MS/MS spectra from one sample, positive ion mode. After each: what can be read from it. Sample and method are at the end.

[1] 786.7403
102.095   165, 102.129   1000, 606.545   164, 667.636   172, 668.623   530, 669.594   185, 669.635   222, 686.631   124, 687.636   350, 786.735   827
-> By mass alone: 102.129 C6H16N+. No formula scored well. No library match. It comes off at 627 s.

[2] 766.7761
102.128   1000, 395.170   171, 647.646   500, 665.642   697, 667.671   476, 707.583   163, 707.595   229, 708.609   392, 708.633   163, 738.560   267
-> By mass alone: 102.128 C6H16N+. No formula scored well. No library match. It comes off at 629 s.

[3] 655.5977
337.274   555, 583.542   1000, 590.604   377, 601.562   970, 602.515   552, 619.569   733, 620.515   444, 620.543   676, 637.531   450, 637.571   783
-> No formula scored well. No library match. It comes off at 633 s.

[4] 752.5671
276.269   400 "C19H34N+", 278.245   220, 536.474   221, 536.495   178 "C38H64O+•", 554.493   878 "C37H64NO2+", 555.512   164 "C38H67O2+", 572.503   840 "C37H66NO3+", 573.515   246 "C37H67NO3+•", 734.541   1000, 734.569   573
-> Best ion formula, uncertain: C43H78NO9+. Confidence 0.83. It comes off at 641 s.

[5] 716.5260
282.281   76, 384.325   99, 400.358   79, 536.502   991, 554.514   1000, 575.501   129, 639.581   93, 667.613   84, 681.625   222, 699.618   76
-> Candidate ion formulas, none certain: C46H70NO5+ (score 0.19, explains 57%); C39H75NO8P+ (score 0.09, explains 60%). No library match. It comes off at 644 s.

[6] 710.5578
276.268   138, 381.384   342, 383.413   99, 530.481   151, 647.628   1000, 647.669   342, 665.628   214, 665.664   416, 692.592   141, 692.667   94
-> Best ion formula, uncertain: C41H76NO8+. Some main peaks are unassigned, so the spectrum may be mixed. It comes off at 647 s.

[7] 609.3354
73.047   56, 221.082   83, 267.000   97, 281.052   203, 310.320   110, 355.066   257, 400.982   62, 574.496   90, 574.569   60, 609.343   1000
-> Best ion formula, uncertain: C34H50NaO8+. This ion alone may not settle the call. It comes off at 657 s.

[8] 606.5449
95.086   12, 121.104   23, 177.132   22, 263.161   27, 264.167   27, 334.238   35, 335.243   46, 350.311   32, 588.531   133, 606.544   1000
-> Best ion formula, uncertain: C38H72NO4+. This scan alone may not settle the call. It comes off at 672 s.

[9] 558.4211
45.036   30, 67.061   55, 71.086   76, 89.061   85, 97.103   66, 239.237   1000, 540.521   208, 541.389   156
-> By mass alone: 89.061 C4H9O2+, 71.086 C5H11+. No formula scored well. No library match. It comes off at 674 s.

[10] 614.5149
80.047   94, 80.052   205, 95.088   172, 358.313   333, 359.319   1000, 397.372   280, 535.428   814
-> Best ion formula, uncertain: C37H69NNaO4+. This ion alone may not settle the call. It comes off at 674 s.

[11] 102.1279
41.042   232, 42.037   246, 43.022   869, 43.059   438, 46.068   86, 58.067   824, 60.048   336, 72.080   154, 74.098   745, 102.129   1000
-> Best ion formula, uncertain: C6H16N+. This spectrum alone may not be enough to confirm it. Some main peaks are unassigned, so the spectrum may be mixed. It comes off at 675 s.

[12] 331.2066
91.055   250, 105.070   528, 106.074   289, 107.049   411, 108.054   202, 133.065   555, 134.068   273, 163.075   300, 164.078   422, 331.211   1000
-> By mass alone: 105.070 C8H9+, 91.055 C7H7+. No formula scored well. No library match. It comes off at 676 s.

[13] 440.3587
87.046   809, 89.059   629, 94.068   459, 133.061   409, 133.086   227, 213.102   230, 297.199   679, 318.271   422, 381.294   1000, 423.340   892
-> Best ion formula, uncertain: C22H50NO7+. This spectrum alone may not be enough to confirm it. Some main peaks are unassigned, so the spectrum may be mixed. It comes off at 677 s.

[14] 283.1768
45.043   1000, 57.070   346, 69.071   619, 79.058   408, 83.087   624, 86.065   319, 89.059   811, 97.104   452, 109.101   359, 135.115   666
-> By mass alone: 109.101 C8H13+, 89.059 C4H9O2+, 69.071 C5H9+, 57.070 C4H9+. No formula scored well. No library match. It comes off at 679 s.

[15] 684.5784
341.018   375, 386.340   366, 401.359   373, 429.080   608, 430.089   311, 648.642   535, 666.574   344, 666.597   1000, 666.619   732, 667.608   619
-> No formula scored well. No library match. It comes off at 681 s.

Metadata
Source given for the study: unidentified soil organisms
Instrument: TripleTOF 5600
Study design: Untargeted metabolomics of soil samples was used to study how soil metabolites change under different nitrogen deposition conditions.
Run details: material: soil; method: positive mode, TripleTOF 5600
Project: Nitrogen deposition soil samples
Accession: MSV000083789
